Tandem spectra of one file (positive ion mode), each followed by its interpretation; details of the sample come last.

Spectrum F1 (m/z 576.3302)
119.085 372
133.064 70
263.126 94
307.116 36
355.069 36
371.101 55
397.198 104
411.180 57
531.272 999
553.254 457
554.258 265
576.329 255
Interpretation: Mass differences fit C2H7N to 531.272. Small ions: 119.085 C9H11+. No formula scored well. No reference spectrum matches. Retention 3.1 min.

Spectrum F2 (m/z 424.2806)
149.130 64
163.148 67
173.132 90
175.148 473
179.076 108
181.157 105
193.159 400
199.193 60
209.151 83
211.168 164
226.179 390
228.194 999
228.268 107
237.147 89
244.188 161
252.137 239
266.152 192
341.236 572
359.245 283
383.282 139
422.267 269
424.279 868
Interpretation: Small ions: 173.132 C13H17+, 163.148 C12H19+. No formula scored well. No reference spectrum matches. Retention 3.1 min.

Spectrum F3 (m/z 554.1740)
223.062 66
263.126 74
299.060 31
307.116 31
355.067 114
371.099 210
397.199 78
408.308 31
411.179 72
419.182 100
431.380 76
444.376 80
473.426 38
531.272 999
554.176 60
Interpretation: Tentative composition C26H30FN3NaO6S+. This scan alone may not settle the call. Retention 3.1 min.

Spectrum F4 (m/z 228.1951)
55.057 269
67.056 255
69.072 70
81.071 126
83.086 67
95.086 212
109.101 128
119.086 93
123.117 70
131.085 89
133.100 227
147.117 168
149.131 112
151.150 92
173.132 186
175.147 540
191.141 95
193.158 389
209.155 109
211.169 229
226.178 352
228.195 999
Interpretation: Mass differences fit NH3 to 211.169, H2O + NH3 to 193.158. Ranked ion formulas (unconfirmed): C13H26NO2+ (score 0.61, explains 51%). If right, neutral C13H25NO2, [M+H]+. Assuming C13H26NO2+: assigned ions: 211.169 C13H23O2+, 193.158 C13H21O+, 175.147 C13H19+, 147.117 C11H15+, 123.117 C9H15+, 119.086 C9H11+, 109.101 C8H13+, 95.086 C7H11+, 83.086 C6H11+. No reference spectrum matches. Retention 3.1 min.

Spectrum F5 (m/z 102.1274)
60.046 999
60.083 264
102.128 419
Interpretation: Tentative composition C6H16N+. Much of the strong signal is not assigned to this ion. Retention 3.0 min.

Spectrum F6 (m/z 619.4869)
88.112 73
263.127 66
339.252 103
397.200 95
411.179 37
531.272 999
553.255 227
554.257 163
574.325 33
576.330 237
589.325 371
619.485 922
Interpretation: Tentative composition C36H68NaO6+. This ion alone may not settle the call. Much of the strong signal is not assigned to this ion. Retention 3.1 min.

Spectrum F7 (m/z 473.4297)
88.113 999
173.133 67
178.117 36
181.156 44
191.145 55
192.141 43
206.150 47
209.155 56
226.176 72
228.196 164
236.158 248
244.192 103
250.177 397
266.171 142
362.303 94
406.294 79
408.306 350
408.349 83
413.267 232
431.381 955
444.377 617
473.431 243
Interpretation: Mass differences fit C3H6 to 431.381. Small ions: 173.133 C13H17+, 88.113 C5H14N+. No formula scored well. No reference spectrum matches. Retention 3.0 min.

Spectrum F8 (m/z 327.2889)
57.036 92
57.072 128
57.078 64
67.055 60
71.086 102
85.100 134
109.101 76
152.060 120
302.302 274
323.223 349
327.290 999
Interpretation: Tentative composition C20H39O3+. This scan alone may not settle the call. Retention 3.2 min.

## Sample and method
Source: Homo sapiens
Material: plasma
Project: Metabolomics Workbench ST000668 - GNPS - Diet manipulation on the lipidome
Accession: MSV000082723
